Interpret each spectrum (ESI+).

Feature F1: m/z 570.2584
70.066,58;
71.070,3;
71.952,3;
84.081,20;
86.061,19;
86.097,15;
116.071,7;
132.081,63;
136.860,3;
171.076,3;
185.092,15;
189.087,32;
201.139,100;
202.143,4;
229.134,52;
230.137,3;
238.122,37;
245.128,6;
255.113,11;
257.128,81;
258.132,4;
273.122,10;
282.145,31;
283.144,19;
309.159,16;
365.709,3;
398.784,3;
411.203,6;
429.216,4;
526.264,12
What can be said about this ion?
Fragments with one fitting formula: 132.081 C9H10N+, 116.071 C5H10NO2+, 86.097 C5H12N+, 86.061 C4H8NO+, 84.081 C5H10N+, 70.066 C4H8N+. No confident formula. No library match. Retention time: 416 s.

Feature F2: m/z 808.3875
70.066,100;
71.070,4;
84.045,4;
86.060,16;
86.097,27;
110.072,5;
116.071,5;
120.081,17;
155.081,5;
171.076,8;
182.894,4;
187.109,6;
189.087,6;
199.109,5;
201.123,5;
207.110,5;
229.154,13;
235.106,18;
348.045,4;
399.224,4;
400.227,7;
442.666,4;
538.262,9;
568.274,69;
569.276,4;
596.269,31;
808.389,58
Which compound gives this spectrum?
Fragments with one fitting formula: 171.076 C7H11N2O3+, 120.081 C8H10N+, 86.097 C5H12N+, 86.060 C4H8NO+, 70.066 C4H8N+. No confident formula. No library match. Retention time: 415 s.

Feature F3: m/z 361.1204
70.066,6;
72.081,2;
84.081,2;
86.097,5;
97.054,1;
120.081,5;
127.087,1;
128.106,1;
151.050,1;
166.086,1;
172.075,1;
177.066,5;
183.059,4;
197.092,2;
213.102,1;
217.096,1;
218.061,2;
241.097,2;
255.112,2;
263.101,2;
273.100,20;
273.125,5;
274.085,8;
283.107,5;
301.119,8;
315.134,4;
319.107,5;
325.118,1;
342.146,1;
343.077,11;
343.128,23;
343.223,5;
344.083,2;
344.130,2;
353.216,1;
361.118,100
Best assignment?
Fragments with one fitting formula: 127.087 C6H11N2O+, 120.081 C8H10N+, 86.097 C5H12N+, 84.081 C5H10N+, 72.081 C4H10N+, 70.066 C4H8N+. No confident formula. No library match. Retention time: 415 s.

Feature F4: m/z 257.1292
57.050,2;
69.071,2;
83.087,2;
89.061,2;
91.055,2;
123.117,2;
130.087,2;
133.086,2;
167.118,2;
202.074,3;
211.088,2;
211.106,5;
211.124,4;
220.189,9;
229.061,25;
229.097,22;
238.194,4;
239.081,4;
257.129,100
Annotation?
Neutral losses: C2H4 to 229.097, CH2O2 to 211.124. Fragments with one fitting formula: 123.117 C9H15+, 91.055 C7H7+, 89.061 C4H9O2+, 69.071 C5H9+. No confident formula. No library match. Retention time: 416 s.

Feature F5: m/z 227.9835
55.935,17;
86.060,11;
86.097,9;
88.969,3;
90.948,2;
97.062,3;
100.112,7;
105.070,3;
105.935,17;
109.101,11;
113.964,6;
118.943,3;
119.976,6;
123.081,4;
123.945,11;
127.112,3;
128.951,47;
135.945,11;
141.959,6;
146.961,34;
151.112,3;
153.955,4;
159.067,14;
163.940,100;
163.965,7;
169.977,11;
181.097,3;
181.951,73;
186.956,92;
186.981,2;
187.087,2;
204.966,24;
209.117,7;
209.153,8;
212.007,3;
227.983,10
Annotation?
Reads as inorganic or metal-containing ion. Estimated probability 0.80. Retention time: 415 s.

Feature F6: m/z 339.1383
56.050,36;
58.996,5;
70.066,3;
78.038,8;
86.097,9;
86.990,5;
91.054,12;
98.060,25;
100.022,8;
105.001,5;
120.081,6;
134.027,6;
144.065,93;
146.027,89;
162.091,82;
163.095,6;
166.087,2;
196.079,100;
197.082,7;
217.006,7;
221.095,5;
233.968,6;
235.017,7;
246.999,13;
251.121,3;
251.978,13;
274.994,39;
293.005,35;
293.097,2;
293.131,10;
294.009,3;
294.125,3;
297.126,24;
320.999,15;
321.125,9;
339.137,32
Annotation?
Neutral losses: C2H2O to 297.126. Fragments with one fitting formula: 144.065 C6H10NO3+, 120.081 C8H10N+, 98.060 C5H8NO+, 91.054 C7H7+, 86.097 C5H12N+, 56.050 C3H6N+. Ranked ion formulas (unconfirmed): C16H23N2O4S+, score 0.40. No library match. Retention time: 415 s.

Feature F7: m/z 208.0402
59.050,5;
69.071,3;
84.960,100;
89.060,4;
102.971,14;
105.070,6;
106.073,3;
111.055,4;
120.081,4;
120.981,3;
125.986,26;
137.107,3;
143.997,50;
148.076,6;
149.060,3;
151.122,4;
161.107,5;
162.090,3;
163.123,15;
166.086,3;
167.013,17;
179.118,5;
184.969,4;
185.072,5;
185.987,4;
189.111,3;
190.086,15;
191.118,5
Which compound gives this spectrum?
Reads as inorganic or metal-containing ion. Estimated probability 0.80. Retention time: 417 s.

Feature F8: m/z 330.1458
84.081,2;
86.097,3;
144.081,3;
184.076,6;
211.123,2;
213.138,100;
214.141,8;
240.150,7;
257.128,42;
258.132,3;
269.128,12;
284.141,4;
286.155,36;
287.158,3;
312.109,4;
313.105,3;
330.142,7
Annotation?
Neutral losses: CO2 to 286.155. Ranked ion formulas (unconfirmed): C17H20N3O4+, score 0.52. The first would be C17H19N3O4 as [M+H]+. Assuming C17H20N3O4+: fragment formulas: 286.155 C16H20N3O2+, 269.128 C16H17N2O2+, 257.128 C15H17N2O2+, 240.150 C15H18N3+, 213.138 C14H17N2+, 184.076 C12H10NO+. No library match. Retention time: 416 s.

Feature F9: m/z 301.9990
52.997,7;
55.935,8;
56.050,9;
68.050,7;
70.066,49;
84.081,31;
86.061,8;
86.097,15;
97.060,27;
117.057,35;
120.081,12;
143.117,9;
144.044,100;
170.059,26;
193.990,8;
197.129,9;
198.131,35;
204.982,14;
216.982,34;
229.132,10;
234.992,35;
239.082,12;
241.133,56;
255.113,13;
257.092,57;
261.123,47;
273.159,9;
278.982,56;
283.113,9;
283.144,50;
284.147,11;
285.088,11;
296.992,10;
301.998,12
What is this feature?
Fragments with one fitting formula: 86.097 C5H12N+, 86.061 C4H8NO+, 84.081 C5H10N+, 70.066 C4H8N+, 68.050 C4H6N+, 56.050 C3H6N+. No confident formula. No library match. Retention time: 414 s.

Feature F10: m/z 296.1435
86.059,21 "C4H8NO+";
86.065,3;
93.033,4;
114.054,4;
118.032,37 "C4H8NOS+";
136.100,6;
152.070,2;
161.107,4;
178.110,2;
179.118,6 "C10H15N2O+";
191.064,8 "C10H11N2S+";
193.079,41 "C10H13N2S+";
194.083,3;
198.076,4;
207.112,2;
209.074,3;
219.095,14 "C12H15N2S+ (C2H7NO2 lost)";
236.121,3;
250.144,17;
254.131,2;
278.132,100 "C14H20N3OS+ (H2O lost)";
279.135,12;
296.147,34
Which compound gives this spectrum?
Best ion formula, uncertain: C14H22N3O2S+. This ion alone may not settle the call. Estimated probability 0.78. Retention time: 418 s.

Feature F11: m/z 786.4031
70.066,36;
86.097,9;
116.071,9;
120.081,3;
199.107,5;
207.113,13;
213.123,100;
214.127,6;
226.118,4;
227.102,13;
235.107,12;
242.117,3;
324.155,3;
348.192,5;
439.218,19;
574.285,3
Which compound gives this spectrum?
Fragments with one fitting formula: 116.071 C5H10NO2+, 86.097 C5H12N+, 70.066 C4H8N+. No confident formula. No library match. Retention time: 414 s.

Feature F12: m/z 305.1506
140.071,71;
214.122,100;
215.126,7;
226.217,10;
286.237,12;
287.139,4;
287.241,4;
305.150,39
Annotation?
Ranked ion formulas (unconfirmed): C16H21N2O4+, score 0.31. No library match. Retention time: 417 s.

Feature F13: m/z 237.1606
95.024,4;
113.035,21 "C4H5N2O2+";
128.045,3;
135.092,100 "C8H11N2+";
136.095,5;
172.977,3;
197.128,3;
201.138,11 "C13H17N2+ (2 H2O lost)";
218.027,2;
219.149,22 "C13H19N2O+ (H2O lost)";
220.152,2;
237.160,9 "C13H21N2O2+ (precursor)"
What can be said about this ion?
Best ion formula, uncertain: C13H21N2O2+. Estimated probability 0.73. Retention time: 419 s.

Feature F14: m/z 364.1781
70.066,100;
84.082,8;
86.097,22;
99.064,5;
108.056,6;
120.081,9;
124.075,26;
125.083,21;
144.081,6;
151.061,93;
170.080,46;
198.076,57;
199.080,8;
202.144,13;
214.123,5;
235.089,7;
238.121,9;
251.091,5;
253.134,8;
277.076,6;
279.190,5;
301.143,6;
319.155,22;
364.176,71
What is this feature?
Neutral losses: CH3NO to 319.155. Fragments with one fitting formula: 144.081 C10H10N+, 120.081 C8H10N+, 86.097 C5H12N+, 70.066 C4H8N+. No confident formula. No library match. Retention time: 417 s.

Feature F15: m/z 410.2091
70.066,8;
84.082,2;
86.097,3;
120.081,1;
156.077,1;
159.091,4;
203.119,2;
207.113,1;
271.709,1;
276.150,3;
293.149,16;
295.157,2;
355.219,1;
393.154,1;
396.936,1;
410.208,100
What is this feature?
Fragments with one fitting formula: 159.091 C10H11N2+, 120.081 C8H10N+, 86.097 C5H12N+, 84.082 C5H10N+, 70.066 C4H8N+. No confident formula. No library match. Retention time: 417 s.

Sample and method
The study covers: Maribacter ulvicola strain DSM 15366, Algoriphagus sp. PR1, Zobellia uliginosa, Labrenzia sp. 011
Extract: SPE with methanol steps (20, 50, 100%)
Medium: marine broth
Dataset: SPE extracts of four marine bacteria cultured in marine broth
Repository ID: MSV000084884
